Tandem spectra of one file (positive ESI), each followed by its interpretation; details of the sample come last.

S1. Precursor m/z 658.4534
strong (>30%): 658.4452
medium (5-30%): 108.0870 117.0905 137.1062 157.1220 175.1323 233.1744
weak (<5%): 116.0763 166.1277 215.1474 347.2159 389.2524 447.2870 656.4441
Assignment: Low-mass fragments fit 157.1220 C9H17O2+. No confident formula. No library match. It comes off at 538 s.

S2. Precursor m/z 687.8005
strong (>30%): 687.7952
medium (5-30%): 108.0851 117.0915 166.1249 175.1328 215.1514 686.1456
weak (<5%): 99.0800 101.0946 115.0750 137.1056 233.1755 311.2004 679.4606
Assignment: Low-mass fragments fit 115.0750 C6H11O2+, 99.0800 C6H11O+. No confident formula. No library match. It comes off at 534 s.

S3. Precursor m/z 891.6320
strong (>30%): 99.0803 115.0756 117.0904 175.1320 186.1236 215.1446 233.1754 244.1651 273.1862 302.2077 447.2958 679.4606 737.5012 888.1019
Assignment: Low-mass fragments fit 115.0756 C6H11O2+, 99.0803 C6H11O+. No confident formula. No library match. It comes off at 539 s.

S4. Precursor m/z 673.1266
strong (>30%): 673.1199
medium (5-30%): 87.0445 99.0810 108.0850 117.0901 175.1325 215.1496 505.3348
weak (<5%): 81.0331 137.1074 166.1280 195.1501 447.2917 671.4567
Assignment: Low-mass fragments fit 137.1074 C8H13N2+, 87.0445 C4H7O2+, 81.0331 C5H5O+. No confident formula. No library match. It comes off at 536 s.

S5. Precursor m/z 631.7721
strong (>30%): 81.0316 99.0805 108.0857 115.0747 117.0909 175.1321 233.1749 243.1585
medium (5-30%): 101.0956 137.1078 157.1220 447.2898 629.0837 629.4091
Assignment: Low-mass fragments fit 157.1220 C9H17O2+, 117.0909 C6H13O2+, 99.0805 C6H11O+. No confident formula. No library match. It comes off at 531 s.

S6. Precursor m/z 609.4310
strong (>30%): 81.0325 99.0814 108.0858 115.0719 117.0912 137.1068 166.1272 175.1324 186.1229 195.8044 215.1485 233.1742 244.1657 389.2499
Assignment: Low-mass fragments fit 137.1068 C8H13N2+, 117.0912 C6H13O2+. No confident formula. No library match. It comes off at 533 s.

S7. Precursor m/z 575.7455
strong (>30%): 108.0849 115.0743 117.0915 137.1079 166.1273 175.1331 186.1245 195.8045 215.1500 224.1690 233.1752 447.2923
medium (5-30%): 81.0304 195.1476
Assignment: Low-mass fragments fit 117.0915 C6H13O2+. No confident formula. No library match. It comes off at 529 s.

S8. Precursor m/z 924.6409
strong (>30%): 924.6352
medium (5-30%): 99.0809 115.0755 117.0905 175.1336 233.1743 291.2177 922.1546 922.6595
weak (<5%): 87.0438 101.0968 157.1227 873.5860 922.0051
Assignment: Low-mass fragments fit 157.1227 C9H17O2+, 115.0755 C6H11O2+, 99.0809 C6H11O+, 87.0438 C4H7O2+. No confident formula. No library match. It comes off at 531 s.

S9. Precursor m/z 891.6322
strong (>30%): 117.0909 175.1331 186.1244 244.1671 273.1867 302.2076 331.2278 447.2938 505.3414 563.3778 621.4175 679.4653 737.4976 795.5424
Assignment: Low-mass fragments fit 117.0909 C6H13O2+. No confident formula. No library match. It comes off at 536 s.

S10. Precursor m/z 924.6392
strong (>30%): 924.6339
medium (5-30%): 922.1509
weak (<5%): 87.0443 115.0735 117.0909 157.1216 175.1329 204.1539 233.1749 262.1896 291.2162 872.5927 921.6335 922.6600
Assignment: Low-mass fragments fit 117.0909 C6H13O2+, 87.0443 C4H7O2+. No confident formula. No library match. It comes off at 533 s.

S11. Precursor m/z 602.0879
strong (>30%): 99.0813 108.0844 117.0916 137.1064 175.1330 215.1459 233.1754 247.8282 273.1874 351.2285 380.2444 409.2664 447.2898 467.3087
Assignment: Low-mass fragments fit 137.1064 C8H13N2+. No confident formula. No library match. It comes off at 537 s.

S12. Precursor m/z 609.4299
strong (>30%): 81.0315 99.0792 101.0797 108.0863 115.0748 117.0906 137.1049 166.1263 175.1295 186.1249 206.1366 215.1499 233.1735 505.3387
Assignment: Low-mass fragments fit 117.0906 C6H13O2+. No confident formula. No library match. It comes off at 534 s.

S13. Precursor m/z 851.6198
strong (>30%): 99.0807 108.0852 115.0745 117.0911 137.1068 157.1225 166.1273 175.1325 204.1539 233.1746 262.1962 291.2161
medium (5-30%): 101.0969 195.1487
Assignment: Low-mass fragments fit 157.1225 C9H17O2+, 137.1068 C8H13N2+, 117.0911 C6H13O2+, 99.0807 C6H11O+. No confident formula. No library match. It comes off at 528 s.

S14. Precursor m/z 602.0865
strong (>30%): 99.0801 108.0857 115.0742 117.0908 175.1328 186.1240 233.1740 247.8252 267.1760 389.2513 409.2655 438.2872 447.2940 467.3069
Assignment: Low-mass fragments fit 117.0908 C6H13O2+, 99.0801 C6H11O+. No confident formula. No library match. It comes off at 538 s.

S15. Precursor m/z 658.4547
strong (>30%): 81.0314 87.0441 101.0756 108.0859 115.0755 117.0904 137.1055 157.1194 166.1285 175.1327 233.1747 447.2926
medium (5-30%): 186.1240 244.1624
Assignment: Low-mass fragments fit 115.0755 C6H11O2+, 87.0441 C4H7O2+. No confident formula. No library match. It comes off at 537 s.

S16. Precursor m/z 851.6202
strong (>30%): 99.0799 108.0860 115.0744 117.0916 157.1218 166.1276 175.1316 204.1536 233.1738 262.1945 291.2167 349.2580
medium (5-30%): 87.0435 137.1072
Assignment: Low-mass fragments fit 157.1218 C9H17O2+, 137.1072 C8H13N2+, 87.0435 C4H7O2+. No confident formula. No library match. It comes off at 528 s.

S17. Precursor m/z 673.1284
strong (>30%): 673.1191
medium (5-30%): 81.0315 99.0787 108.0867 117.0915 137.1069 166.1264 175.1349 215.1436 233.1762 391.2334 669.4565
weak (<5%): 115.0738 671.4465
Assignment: Low-mass fragments fit 137.1069 C8H13N2+, 117.0915 C6H13O2+. No confident formula. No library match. It comes off at 535 s.

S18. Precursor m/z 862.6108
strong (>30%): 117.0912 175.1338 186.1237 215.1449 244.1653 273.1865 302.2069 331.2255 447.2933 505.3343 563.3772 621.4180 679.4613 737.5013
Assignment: Low-mass fragments fit 117.0912 C6H13O2+. No confident formula. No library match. It comes off at 528 s.

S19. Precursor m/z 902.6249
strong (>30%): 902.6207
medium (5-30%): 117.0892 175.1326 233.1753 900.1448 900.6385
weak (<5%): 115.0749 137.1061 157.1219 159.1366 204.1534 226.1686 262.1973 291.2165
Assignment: Low-mass fragments fit 157.1219 C9H17O2+. No confident formula. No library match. It comes off at 536 s.

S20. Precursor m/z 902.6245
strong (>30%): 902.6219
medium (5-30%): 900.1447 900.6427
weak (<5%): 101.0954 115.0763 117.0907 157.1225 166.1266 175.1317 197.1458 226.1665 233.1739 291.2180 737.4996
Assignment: Low-mass fragments fit 157.1225 C9H17O2+, 117.0907 C6H13O2+. No confident formula. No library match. It comes off at 537 s.

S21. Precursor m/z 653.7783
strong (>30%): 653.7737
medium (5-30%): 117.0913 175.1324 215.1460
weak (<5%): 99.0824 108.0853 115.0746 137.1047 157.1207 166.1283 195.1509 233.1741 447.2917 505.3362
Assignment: Low-mass fragments fit 117.0913 C6H13O2+. No confident formula. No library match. It comes off at 528 s.

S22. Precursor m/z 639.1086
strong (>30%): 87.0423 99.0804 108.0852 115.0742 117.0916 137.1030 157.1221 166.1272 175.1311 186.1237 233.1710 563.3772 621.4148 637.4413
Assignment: Low-mass fragments fit 157.1221 C9H17O2+, 99.0804 C6H11O+. No confident formula. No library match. It comes off at 528 s.

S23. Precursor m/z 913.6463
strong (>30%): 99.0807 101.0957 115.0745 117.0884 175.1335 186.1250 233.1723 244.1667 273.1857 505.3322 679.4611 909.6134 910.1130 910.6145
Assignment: Low-mass fragments fit 101.0957 C6H13O+, 99.0807 C6H11O+. No confident formula. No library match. It comes off at 534 s.

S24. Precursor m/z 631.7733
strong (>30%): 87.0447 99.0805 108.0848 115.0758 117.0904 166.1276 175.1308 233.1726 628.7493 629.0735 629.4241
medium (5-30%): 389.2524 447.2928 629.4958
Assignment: Low-mass fragments fit 115.0758 C6H11O2+, 99.0805 C6H11O+. No confident formula. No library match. It comes off at 530 s.

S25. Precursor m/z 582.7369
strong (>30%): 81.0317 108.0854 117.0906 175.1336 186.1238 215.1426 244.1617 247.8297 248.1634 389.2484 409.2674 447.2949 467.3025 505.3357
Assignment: Low-mass fragments fit 117.0906 C6H13O2+. No confident formula. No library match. It comes off at 529 s.

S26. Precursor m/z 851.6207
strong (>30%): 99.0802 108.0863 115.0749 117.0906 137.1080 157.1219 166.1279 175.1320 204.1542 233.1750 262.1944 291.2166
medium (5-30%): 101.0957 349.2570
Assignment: Low-mass fragments fit 157.1219 C9H17O2+, 117.0906 C6H13O2+, 115.0749 C6H11O2+, 101.0957 C6H13O+, 99.0802 C6H11O+. No confident formula. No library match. It comes off at 529 s.

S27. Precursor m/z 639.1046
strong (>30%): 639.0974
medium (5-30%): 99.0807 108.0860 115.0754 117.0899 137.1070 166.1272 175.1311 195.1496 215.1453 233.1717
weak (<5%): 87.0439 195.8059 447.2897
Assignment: Low-mass fragments fit 137.1070 C8H13N2+, 115.0754 C6H11O2+, 99.0807 C6H11O+, 87.0439 C4H7O2+. No confident formula. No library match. It comes off at 529 s.

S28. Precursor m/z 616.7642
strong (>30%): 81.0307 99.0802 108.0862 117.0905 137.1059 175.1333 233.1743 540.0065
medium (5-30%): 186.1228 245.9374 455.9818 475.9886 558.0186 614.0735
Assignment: Likely inorganic or metal-containing ion. This scan alone may not settle the call. It comes off at 533 s.

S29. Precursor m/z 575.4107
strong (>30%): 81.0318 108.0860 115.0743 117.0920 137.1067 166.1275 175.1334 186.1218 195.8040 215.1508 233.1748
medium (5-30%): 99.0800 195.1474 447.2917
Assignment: Low-mass fragments fit 137.1067 C8H13N2+. No confident formula. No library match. It comes off at 530 s.
